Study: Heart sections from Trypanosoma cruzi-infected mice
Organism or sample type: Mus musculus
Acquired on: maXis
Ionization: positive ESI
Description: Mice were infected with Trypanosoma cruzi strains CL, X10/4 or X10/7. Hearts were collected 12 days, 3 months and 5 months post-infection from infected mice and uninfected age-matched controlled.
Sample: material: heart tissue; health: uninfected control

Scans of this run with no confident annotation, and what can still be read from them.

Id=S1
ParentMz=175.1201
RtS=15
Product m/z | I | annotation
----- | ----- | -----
82.0154 | 10 | 
98.0640 | 11 | 
100.0244 | 7 | 
105.0042 | 10 | 
116.0723 | 42 | C5H10NO2+ (loss of CH5N3)
128.0212 | 7 | 
130.0982 | 54 | C5H12N3O+ (loss of CH3NO)
158.0986 | 14 | 
175.1206 | 100 | C6H15N4O2+ precursor
END
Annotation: Likely Arginine, NC(N)=NCCCC(N)C(=O)O (C6H14N4O2, [M+H]+). This scan alone may not settle the call. (p = 0.74).
Candidates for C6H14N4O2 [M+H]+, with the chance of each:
- Arginine, NC(N)=NCCCC(N)C(=O)O, p=74%
- none of these, p=26%

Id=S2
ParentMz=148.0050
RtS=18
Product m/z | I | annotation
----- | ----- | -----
84.0454 | 100 | C4H6NO+ (loss of O2S)
84.0831 | 15 | 
85.0477 | 8 | 
102.0555 | 5 | 
130.0501 | 14 | 
148.0039 | 6 | 
END
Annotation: Likely Homocysteic acid, NC(CCS(=O)(=O)O)C(=O)O (C4H9NO5S, [M+H-2H2O]+). (p = 0.88).
Candidates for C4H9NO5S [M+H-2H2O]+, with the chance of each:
- Homocysteic acid, NC(CCS(=O)(=O)O)C(=O)O, p=88%
- none of these, p=12%

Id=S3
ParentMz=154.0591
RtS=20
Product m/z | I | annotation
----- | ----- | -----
84.0128 | 6 | 
85.0777 | 7 | C4H9N2+ (loss of NNaO2)
102.0246 | 16 | 
107.0025 | 6 | 
109.0449 | 5 | 
110.0728 | 13 | 
123.0053 | 5 | 
136.0491 | 100 | C4H7N3NaO+ (loss of H2O)
139.9996 | 6 | 
148.0283 | 7 | 
154.0592 | 7 | C4H9N3NaO2+ precursor
END
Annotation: Best ion formula, uncertain: C4H9N3NaO2+. (p = 0.84).
Candidates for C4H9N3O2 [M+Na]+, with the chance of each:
- Creatine, CN(CC(=O)O)C(=N)N, p=37%
- triazinane-4-carboxylic acid, O=C(O)C1CCNNN1, p=3%
- none of these, p=60%

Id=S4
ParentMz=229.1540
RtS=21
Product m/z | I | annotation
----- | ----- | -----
96.0815 | 15 | C6H10N+
98.0616 | 6 | C5H8NO+
114.0567 | 8 | C5H8NO2+
114.0917 | 5 | C6H12NO+
124.0781 | 4 | C7H10NO+
142.0864 | 67 | C7H12NO2+ (loss of C4H9NO)
143.0877 | 4 | 
229.1544 | 100 | C11H21N2O3+ precursor
END
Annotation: Tentatively Tmap, CC(C(=O)N1CCCC1C(=O)[O-])[N+](C)(C)C (C11H21N2O3, [M]+). (p = 0.68).
Candidates, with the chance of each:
- Tmap, CC(C(=O)N1CCCC1C(=O)[O-])[N+](C)(C)C as [M]+, p=68%
- C[N+](C)(C)CCC(=O)N1CCCC1C(=O)O as [M]+ (in silico), p=3%
- none of these, p=29%

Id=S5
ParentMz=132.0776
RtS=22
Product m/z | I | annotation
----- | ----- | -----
86.0974 | 4 | 
87.0566 | 14 | C3H7N2O+ (loss of CH3NO)
87.0800 | 7 | 
90.0561 | 100 | C3H8NO2+ (loss of CH2N2)
114.0672 | 5 | C4H8N3O+ (loss of H2O)
132.0777 | 75 | C4H10N3O2+ precursor
END
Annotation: Tentatively Creatine, CN(CC(=O)O)C(=N)N (C4H9N3O2, [M+H]+). This scan alone may not settle the call. (p = 0.66).
Candidates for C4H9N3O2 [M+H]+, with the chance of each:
- Creatine, CN(CC(=O)O)C(=N)N, p=66%
- none of these, p=34%

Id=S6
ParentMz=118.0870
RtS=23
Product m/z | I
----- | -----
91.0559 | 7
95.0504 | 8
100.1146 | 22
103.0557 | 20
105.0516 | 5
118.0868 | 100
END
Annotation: Best ion formula, uncertain: C5H12NO2+. This scan alone may not settle the call.

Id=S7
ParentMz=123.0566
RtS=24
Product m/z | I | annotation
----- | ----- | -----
78.0356 | 13 | C5H4N+ (loss of CH3NO)
80.0510 | 81 | C5H6N+ (loss of HNCO)
96.0458 | 20 | C5H6NO+ (loss of HCN)
123.0566 | 100 | C6H7N2O+ precursor
END
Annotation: Tentatively Nicotinamide, NC(=O)c1cccnc1 (C6H6N2O, [M+H]+). This scan alone may not settle the call. (p = 0.52).
Candidates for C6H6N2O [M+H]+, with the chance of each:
- Nicotinamide, NC(=O)c1cccnc1, p=52%
- none of these, p=48%

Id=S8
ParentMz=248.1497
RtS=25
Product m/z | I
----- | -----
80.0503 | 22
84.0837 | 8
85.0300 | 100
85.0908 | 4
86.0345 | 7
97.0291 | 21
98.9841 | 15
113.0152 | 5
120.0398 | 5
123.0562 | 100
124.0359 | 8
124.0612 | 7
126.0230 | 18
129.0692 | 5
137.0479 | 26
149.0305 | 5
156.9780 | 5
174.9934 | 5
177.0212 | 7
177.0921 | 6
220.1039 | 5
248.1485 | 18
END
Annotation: Best ion formula, uncertain: C11H22NO5+.

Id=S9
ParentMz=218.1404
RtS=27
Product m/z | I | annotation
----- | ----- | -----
80.0499 | 8 | C5H6N+
82.0663 | 11 | C5H8N+
83.0503 | 8 | C5H7O+
84.0483 | 16 | 
85.0306 | 100 | C4H5O2+
86.0961 | 4 | C5H12N+
99.9898 | 10 | 
103.9764 | 6 | 
110.0969 | 10 | C7H12N+
111.0456 | 7 | C6H7O2+
123.0579 | 25 | 
130.0480 | 5 | 
130.0865 | 11 | C6H12NO2+ (loss of C4H8O2)
144.1016 | 9 | C7H14NO2+ (loss of C3H6O2)
154.0711 | 4 | 
166.0316 | 9 | 
174.9896 | 19 | 
197.9531 | 9 | 
198.9775 | 6 | 
206.9545 | 7 | 
215.0230 | 9 | 
218.1408 | 17 | C10H20NO4+ precursor
END
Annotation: Best ion formula, uncertain: C10H20NO4+. This scan alone may not settle the call. (p = 0.82)

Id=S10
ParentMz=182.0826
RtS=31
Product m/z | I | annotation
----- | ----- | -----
91.0555 | 100 | C7H7+ benzyl/tropylium
95.0495 | 29 | C6H7O+ (loss of C3H5NO2)
97.9712 | 10 | 
105.0448 | 8 | 
107.0483 | 6 | C7H7O+ hydroxybenzyl
108.0836 | 6 | C7H10N+ (loss of C2H2O3)
118.0709 | 8 | 
119.0501 | 49 | C8H7O+ (loss of CH5NO2)
120.0520 | 8 | 
123.0453 | 58 | C7H7O2+ (loss of C2H5NO)
136.0767 | 67 | C8H10NO+ tyrosine immonium
137.0837 | 6 | 
147.0461 | 11 | C9H7O2+ (loss of H2O + NH3)
165.0549 | 21 | C9H9O3+ (loss of NH3)
166.0585 | 5 | 
182.0813 | 5 | C9H12NO3+ precursor
END
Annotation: Likely Tyrosine, NC(Cc1ccc(O)cc1)C(=O)O (C9H11NO3, [M+H]+). Class: Carboxylic acids and derivatives. (p = 0.89).
Candidates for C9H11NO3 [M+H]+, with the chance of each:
- Tyrosine, NC(Cc1ccc(O)cc1)C(=O)O, p=89%
- none of these, p=11%

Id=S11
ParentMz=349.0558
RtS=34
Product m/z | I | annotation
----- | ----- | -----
97.0297 | 11 | C5H5O2+
110.0381 | 8 | 
119.0375 | 11 | 
136.0636 | 61 | 
137.0471 | 100 | 
END
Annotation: Tentatively Inosine-5'-monophosphate, O=c1nc[nH]c2c1ncn2C1OC(COP(=O)(O)O)C(O)C1O (C10H13N4O8P, [M+H]+). Class: Purine nucleotides. (p = 0.66).
Candidates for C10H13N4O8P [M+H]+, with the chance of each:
- Inosine-5'-monophosphate, O=c1nc[nH]c2c1ncn2C1OC(COP(=O)(O)O)C(O)C1O, p=66%
- none of these, p=34%

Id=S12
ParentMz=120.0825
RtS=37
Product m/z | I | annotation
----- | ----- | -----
77.0393 | 6 | C6H5+ (loss of C2H5N)
91.0562 | 25 | C7H7+ (loss of CH3N)
92.0264 | 5 | 
93.0718 | 10 | C7H9+ (loss of HCN)
95.0495 | 6 | 
103.0557 | 100 | C8H7+ (loss of NH3)
105.0470 | 31 | 
120.0820 | 56 | C8H10N+ precursor
END
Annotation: Best ion formula, uncertain: C8H10N+. This scan alone may not settle the call. (p = 0.79)

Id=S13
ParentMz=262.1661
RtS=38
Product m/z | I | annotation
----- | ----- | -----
85.0298 | 100 | C4H5O2+
120.0838 | 7 | C8H10N+
144.1045 | 19 | C7H14NO2+
145.0483 | 7 | 
149.0293 | 5 | 
262.1651 | 15 | C12H24NO5+ precursor
END
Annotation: Ion C12H24NO5+, likely [M+H]+ of C12H23NO5; structure open. This scan alone may not settle the call. (p = 0.83)

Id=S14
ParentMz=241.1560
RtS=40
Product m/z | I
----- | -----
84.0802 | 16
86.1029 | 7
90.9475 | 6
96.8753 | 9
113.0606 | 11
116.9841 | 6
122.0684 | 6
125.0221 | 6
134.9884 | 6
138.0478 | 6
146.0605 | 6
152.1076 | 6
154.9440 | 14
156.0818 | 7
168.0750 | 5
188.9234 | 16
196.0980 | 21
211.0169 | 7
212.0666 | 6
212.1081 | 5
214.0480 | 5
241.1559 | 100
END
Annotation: Best ion formula, uncertain: C12H21N2O3+. This scan alone may not settle the call.

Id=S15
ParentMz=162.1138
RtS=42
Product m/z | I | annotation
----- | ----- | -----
84.0823 | 11 | C5H10N+ (loss of C2H6O3)
85.0298 | 59 | C4H5O2+ (loss of C3H11NO)
89.9653 | 6 | 
90.9520 | 7 | 
91.0042 | 9 | 
101.9445 | 7 | 
102.0921 | 80 | C5H12NO+ (loss of C2H4O2)
102.8962 | 9 | 
103.0392 | 40 | C4H7O3+ (loss of C3H9N)
103.0931 | 8 | 
111.0467 | 7 | 
111.1128 | 4 | 
116.9708 | 7 | 
117.0089 | 5 | 
117.9846 | 6 | 
126.0331 | 11 | 
127.0348 | 8 | 
128.0667 | 8 | 
130.9808 | 5 | 
133.9755 | 10 | 
151.0503 | 14 | 
162.1137 | 100 | C7H16NO3+ precursor
END
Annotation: Best ion formula, uncertain: C7H16NO3+. This scan alone may not settle the call. (p = 0.63)
